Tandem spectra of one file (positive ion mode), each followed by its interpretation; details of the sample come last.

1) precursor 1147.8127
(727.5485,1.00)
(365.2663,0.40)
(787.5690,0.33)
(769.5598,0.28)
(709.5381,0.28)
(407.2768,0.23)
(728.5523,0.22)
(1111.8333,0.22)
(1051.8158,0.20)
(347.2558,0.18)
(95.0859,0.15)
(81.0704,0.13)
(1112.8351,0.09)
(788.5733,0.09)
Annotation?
By mass alone: 95.0859 C7H11+, 81.0704 C6H9+. Eluted at 9.7 min.

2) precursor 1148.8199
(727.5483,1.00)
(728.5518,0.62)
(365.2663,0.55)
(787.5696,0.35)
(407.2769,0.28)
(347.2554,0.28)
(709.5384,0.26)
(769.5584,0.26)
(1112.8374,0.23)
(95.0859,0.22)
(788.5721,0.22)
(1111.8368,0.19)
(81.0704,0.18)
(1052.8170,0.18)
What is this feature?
By mass alone: 95.0859 C7H11+, 81.0704 C6H9+. Eluted at 9.7 min.

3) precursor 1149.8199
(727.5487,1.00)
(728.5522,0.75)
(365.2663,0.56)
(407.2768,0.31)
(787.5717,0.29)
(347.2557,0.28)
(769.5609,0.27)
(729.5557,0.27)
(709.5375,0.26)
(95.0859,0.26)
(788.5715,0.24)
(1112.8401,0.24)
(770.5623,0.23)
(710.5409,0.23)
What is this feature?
By mass alone: 95.0859 C7H11+. Eluted at 9.7 min.

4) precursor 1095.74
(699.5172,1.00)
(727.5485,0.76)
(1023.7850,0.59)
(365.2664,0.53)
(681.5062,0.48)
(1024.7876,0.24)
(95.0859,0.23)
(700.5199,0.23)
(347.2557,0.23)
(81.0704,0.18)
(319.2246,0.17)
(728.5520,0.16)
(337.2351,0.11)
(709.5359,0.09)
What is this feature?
By mass alone: 95.0859 C7H11+, 81.0704 C6H9+. Eluted at 9.8 min.

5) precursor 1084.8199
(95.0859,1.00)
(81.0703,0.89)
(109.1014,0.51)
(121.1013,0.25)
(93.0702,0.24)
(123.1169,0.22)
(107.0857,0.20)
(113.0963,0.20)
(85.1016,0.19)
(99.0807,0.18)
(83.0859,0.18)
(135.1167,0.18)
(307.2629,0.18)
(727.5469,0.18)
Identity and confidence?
By mass alone: 113.0963 C7H13O+, 109.1014 C8H13+, 107.0857 C8H11+, 99.0807 C6H11O+, 95.0859 C7H11+, 93.0702 C7H9+, 85.1016 C6H13+, 83.0859 C6H11+, 81.0703 C6H9+. Eluted at 9.8 min.

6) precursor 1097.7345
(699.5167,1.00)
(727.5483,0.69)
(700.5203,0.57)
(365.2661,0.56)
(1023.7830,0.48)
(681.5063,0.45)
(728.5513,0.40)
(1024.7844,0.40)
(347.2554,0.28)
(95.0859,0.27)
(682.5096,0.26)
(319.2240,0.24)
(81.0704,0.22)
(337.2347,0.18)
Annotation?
By mass alone: 95.0859 C7H11+, 81.0704 C6H9+. Eluted at 9.8 min.

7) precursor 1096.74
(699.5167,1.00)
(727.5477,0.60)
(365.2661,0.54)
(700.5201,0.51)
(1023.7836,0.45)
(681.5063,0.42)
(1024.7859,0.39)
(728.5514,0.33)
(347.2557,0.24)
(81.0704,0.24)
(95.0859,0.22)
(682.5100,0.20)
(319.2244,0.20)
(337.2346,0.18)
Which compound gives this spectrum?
By mass alone: 95.0859 C7H11+, 81.0704 C6H9+. Eluted at 9.8 min.

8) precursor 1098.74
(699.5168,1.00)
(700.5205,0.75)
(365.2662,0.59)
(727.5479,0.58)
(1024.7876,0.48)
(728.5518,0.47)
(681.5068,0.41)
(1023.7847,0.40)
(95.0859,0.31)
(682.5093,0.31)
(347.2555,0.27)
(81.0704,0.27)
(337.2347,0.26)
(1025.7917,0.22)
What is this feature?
By mass alone: 95.0859 C7H11+, 81.0704 C6H9+. Eluted at 9.8 min.

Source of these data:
Species: Euphorbiaceae
Instrument: Q-Exactive Plus
Preparation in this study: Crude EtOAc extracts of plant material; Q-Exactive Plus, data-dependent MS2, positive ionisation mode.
Extract: ethyl acetate
Material: plant crude extract
Method: Q-Exactive Plus, ddMS2, positive mode
Setting: New Caledonia
Data set: New Caledonian Euphorbiaceae part1
